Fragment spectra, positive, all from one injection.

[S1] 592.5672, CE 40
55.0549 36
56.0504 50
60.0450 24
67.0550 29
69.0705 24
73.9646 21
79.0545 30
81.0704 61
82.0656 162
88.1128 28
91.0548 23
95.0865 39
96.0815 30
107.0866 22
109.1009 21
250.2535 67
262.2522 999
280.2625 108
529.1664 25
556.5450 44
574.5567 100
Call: A weak lead: Cer 38:2;O2, C38H73NO3, [M+H]+. (p = 0.62). It comes off at 12.6 min.
Assigned peaks: 574.5567 C38H72NO2+; 556.5450 C38H70NO+; 262.2522 C18H32N+; 250.2535 C17H32N+; 82.0656 C5H8N+; 81.0704 C6H9+; 56.0504 C3H6N+

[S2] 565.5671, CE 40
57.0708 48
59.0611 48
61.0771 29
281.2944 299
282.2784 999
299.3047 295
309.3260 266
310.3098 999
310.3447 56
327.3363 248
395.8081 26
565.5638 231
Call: [M+H]+ of C36H72N2O2; probably N-[2-(hexadecanoylamino)ethyl]octadecanamide, CCCCCCCCCCCCCCCCCC(=O)NCCNC(=O)CCCCCCCCCCCCCCC or a near isomer. (p = 0.73). It comes off at 12.7 min.
Assigned peaks: 565.5638 C36H73N2O2+ precursor; 327.3363 C20H43N2O+; 310.3098 C20H40NO+; 309.3260 C20H41N2+; 299.3047 C18H39N2O+; 282.2784 C18H36NO+; 281.2944 C18H37N2+; 59.0611 C2H7N2+; 57.0708 C4H9+
Ranked candidates for C36H72N2O2 [M+H]+: N-[2-(hexadecanoylamino)ethyl]octadecanamide, CCCCCCCCCCCCCCCCCC(=O)NCCNC(=O)CCCCCCCCCCCCCCC: 0.73; something else: 0.27

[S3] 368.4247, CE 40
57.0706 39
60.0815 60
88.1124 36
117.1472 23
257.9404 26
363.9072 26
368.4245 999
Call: C25H54N+; most likely C25H54N as [M]+. No structure assigned. (p = 0.75). It comes off at 12.7 min.
Assigned peaks: 368.4245 C25H54N+ precursor; 88.1124 C5H14N+; 60.0815 C3H10N+; 57.0706 C4H9+
Ranked candidates for C25H54N [M]+: docosyl(trimethyl)azanium, CCCCCCCCCCCCCCCCCCCCCC[N+](C)(C)C: 0.46; something else: 0.54

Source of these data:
Source: Mus musculus
Instrument: Thermo Q Exactive Plus Orbitrap
Run details: time: 3 days post-surgery; material: heart; method: positive ion mode, reversed phase C18; genotype: Fgf21 floxed control (wild type); treatment: transverse aortic constriction; surgery: TAC
Title: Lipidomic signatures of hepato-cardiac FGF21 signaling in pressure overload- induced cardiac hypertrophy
